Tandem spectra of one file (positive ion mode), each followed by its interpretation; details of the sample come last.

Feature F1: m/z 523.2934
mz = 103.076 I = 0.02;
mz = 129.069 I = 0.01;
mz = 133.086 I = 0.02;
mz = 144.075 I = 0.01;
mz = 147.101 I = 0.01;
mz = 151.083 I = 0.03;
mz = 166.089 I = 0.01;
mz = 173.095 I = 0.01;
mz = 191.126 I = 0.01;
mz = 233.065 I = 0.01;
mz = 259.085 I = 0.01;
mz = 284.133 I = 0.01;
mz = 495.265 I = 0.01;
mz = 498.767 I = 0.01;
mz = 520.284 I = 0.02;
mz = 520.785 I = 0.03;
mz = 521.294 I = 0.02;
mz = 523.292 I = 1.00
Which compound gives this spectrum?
Neutral losses: C2H4 to 495.265. Fragments with one fitting formula: 144.075 C5H10N3O2+. Formula: undetermined. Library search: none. tR 267 s.

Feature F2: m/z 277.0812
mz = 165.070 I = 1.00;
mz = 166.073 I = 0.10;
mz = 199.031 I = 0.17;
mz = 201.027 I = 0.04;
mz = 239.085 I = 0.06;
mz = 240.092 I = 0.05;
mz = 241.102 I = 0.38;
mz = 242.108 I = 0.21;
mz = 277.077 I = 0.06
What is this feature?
Assigned ions: 241.102 C19H13+, 199.031 C13H8Cl+, 165.070 C13H9+. Tentatively (2-Chlorophenyl)diphenylmethanol, OC(c1ccccc1)(c1ccccc1)c1ccccc1Cl (C19H15ClO, [M+H-H2O]+). Likely class: Triphenyl compounds. Confidence 0.68. tR 334 s.
Chance of each structure for C19H15ClO [M+H-H2O]+: (2-Chlorophenyl)diphenylmethanol, OC(c1ccccc1)(c1ccccc1)c1ccccc1Cl: 68%; (4-chlorophenyl)-diphenylmethanol, OC(c1ccccc1)(c1ccccc1)c1ccc(Cl)cc1: 3%; something else: 29%

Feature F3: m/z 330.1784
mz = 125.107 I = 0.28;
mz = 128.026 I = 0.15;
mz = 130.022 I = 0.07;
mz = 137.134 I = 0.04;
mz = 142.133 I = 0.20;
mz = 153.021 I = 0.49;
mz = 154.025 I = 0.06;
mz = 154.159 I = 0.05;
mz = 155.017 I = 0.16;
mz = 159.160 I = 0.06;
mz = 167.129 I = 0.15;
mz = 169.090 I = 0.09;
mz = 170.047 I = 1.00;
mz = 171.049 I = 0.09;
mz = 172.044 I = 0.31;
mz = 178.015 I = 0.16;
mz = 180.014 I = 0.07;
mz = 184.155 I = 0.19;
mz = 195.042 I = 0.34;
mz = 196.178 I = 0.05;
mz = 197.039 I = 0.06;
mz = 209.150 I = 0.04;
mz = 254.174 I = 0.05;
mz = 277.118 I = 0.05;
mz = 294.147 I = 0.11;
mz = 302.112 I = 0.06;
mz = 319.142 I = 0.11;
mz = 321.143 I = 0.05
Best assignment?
Fragments with one fitting formula: 159.160 C7H19N4+, 154.159 C10H20N+. Formula: undetermined. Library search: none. tR 342 s.

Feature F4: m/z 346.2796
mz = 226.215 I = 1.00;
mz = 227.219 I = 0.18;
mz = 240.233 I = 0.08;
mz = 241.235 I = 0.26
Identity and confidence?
Best ion formula, uncertain: C18H37N2O4+. The selected precursor is its M+1 isotope peak. Confidence 0.55. tR 352 s.

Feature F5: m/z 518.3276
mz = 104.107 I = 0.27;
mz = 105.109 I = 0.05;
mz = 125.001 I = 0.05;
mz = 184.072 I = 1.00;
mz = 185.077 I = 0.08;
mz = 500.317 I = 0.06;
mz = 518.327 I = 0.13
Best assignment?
Fragments: 184.072 C5H15NO4P+, 104.107 C5H14NO+. Likely formula C26H48NO7P ([M+H]+, ion C26H49NO7P+). Likely class: Glycerophospholipids. Confidence 0.89. tR 412 s.

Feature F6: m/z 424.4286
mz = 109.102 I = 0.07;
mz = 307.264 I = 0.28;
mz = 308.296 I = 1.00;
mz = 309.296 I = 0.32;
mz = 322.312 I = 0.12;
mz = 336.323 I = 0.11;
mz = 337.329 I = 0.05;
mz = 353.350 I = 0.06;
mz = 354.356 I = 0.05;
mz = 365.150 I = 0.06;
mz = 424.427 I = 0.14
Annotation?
Fragment formulas: 336.323 C22H42NO+, 322.312 C21H40NO+, 308.296 C20H38NO+, 109.102 C8H13+. Likely formula C26H53N3O ([M+H]+, ion C26H54N3O+). Confidence 0.81. tR 461 s.

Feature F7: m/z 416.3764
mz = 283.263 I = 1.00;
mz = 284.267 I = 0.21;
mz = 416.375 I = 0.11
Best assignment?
Best ion formula, uncertain: C24H50NO4+. Confidence 0.71. tR 508 s.

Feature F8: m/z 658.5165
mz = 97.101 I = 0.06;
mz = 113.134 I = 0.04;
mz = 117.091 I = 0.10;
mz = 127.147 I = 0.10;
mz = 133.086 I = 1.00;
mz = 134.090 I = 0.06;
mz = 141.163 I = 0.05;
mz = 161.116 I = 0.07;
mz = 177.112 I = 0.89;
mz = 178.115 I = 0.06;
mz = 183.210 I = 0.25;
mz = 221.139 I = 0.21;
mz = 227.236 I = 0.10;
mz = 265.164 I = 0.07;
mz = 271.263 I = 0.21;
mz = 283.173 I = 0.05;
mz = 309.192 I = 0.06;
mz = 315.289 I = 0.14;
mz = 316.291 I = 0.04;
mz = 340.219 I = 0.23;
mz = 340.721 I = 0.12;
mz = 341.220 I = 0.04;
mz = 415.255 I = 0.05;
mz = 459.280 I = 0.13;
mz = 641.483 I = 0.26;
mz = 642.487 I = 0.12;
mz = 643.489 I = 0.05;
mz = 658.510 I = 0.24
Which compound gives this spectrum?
Main product ions: 641.483 C33H69O11+, 133.086 C6H13O3+. [M+NH4]+ of C33H68O11; a weak lead is C13-Alcohol-10-ethoxylate, CCCCCCCCCCCCCOCCOCCOCCOCCOCCOCCOCCOCCOCCOCCO or something close to it. Likely class: Organooxygen compounds. Confidence 0.52. tR 528 s.
Chance of each structure for C33H68O11 [M+NH4]+: C13-Alcohol-10-ethoxylate, CCCCCCCCCCCCCOCCOCCOCCOCCOCCOCCOCCOCCOCCOCCO: 41%; CC(C)CCCCCCCCCCOCCOCCOCCOCCOCCOCCOCCOCCOCCOCCO: 4%; something else: 55%

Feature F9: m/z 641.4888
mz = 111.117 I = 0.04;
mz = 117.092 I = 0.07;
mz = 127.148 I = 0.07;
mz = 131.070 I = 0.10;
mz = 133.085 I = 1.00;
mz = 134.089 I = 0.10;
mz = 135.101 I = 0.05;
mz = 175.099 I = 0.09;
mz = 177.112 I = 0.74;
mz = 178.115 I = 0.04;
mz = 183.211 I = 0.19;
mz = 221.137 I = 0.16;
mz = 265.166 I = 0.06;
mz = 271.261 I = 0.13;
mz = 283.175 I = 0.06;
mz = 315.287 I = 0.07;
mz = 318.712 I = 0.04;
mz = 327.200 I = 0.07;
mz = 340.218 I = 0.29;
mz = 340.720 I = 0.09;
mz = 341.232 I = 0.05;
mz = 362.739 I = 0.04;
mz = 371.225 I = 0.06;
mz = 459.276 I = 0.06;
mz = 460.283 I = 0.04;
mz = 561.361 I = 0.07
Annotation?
Peaks explained: 271.261 C17H35O2+, 221.137 C10H21O5+, 183.211 C13H27+, 133.085 C6H13O3+. Likely formula C33H68O11 ([M+H]+, ion C33H69O11+). Likely class: Organooxygen compounds. Confidence 0.82. tR 528 s.
Chance of each structure for C33H68O11 [M+H]+: C13-Alcohol-10-ethoxylate, CCCCCCCCCCCCCOCCOCCOCCOCCOCCOCCOCCOCCOCCOCCO: 17%; CC(C)CCCCCCCCCCOCCOCCOCCOCCOCCOCCOCCOCCOCCOCCO: 5%; something else: 78%

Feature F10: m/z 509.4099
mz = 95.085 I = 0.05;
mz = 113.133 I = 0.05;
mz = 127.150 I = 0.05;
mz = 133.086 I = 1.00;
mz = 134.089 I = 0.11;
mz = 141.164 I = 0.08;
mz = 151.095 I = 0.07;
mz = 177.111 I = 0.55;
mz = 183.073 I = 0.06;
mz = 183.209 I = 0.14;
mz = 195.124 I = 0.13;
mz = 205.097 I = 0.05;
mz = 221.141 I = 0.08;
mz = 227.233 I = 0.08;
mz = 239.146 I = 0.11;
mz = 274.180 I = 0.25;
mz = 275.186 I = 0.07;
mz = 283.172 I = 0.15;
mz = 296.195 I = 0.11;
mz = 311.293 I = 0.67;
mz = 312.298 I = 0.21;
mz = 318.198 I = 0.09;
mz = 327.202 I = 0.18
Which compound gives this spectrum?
Assigned ions: 327.202 C14H31O8+, 195.124 C8H19O5+, 183.209 C13H27+. Likely formula C27H56O8 ([M+H]+, ion C27H57O8+). Likely class: Organooxygen compounds. Confidence 0.79. tR 533 s.
Chance of each structure for C27H56O8 [M+H]+: CCCCCCCCCCCCCOCCOCCOCCOCCOCCOCCOCCO: 10%; CC(C)CCCCCCCCCCOCCOCCOCCOCCOCCOCCOCCO: 3%; something else: 87%

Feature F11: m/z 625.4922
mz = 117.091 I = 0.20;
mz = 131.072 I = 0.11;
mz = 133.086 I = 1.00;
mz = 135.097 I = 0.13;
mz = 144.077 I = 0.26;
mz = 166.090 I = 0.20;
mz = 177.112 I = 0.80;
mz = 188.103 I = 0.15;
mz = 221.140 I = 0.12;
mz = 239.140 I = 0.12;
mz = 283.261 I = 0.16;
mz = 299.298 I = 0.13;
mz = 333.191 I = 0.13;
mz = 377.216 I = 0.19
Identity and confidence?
Likely formula C33H68O10 ([M+H]+, ion C33H69O10+). Confidence 0.71. tR 585 s.
Chance of each structure for C33H68O10 [M+H]+: CCCCCCCCCCCCCCCOCCOCCOCCOCCOCCOCCOCCOCCOCCO: 53%; something else: 47%

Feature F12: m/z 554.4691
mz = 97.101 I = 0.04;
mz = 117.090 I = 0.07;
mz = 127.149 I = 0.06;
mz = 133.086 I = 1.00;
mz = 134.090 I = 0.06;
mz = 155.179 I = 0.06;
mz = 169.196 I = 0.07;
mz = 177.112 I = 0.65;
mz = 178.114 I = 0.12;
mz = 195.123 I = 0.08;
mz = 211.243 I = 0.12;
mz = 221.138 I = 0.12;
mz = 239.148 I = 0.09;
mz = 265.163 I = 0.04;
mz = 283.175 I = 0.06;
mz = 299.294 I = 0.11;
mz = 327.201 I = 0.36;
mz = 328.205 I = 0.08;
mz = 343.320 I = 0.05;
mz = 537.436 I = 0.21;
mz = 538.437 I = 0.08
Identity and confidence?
Fragments: 537.436 C29H61O8+, 327.201 C14H31O8+, 299.294 C19H39O2+, 211.243 C15H31+. [M+NH4]+ of C29H60O8; a weak lead is CCCCCCCCCCCCCCCOCCOCCOCCOCCOCCOCCOCCO or something close to it. Confidence 0.54. tR 590 s.
Chance of each structure for C29H60O8 [M+NH4]+: CCCCCCCCCCCCCCCOCCOCCOCCOCCOCCOCCOCCO: 54%; something else: 46%

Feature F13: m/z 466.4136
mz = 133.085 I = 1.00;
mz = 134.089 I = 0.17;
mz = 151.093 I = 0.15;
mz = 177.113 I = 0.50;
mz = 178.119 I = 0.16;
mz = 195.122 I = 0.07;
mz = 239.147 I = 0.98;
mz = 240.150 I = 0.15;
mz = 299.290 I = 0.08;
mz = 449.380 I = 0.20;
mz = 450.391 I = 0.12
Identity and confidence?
Fragment formulas: 449.380 C25H53O6+, 239.147 C10H23O6+. [M+NH4]+ of C25H52O6; a weak lead is CCCCCCCCCCCCCCCOCCOCCOCCOCCOCCO or something close to it. Likely class: Organooxygen compounds. Confidence 0.54. tR 594 s.
Chance of each structure for C25H52O6 [M+NH4]+: CCCCCCCCCCCCCCCOCCOCCOCCOCCOCCO: 54%; something else: 46%

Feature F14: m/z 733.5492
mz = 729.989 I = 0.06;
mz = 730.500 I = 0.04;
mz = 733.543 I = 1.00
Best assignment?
Best ion formula, uncertain: C38H78NaO11+. A better scan would help confirm this. tR 662 s.

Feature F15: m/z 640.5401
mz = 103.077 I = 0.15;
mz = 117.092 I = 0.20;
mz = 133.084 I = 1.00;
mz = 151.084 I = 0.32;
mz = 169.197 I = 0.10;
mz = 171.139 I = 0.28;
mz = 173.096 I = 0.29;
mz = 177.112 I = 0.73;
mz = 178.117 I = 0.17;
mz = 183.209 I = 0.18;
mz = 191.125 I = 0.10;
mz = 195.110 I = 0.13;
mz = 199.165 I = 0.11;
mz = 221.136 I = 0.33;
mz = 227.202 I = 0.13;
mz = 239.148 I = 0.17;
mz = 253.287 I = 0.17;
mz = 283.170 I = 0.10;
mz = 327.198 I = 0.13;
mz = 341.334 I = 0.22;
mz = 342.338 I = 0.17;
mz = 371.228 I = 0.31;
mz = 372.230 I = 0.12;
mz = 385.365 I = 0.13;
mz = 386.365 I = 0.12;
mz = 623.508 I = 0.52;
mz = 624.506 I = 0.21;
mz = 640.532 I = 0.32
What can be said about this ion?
Neutral losses: NH3 to 623.508. Peaks explained: 624.506 C33H70NO9+, 623.508 C34H71O9+, 371.228 C16H35O9+, 173.096 C12H13O+, 171.139 C10H19O2+, 117.092 C6H13O2+. Best ion formula, uncertain: C34H74NO9+. Confidence 0.85. tR 667 s.

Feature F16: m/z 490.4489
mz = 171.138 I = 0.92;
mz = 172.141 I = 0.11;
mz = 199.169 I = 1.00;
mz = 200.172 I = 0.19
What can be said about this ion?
Formula candidates: C28H60NO5+, score 0.08. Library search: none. tR 728 s.

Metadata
Study organism: Homo sapiens
MS platform: maXis
Material: child mattress dust
Project: Mattress Dust
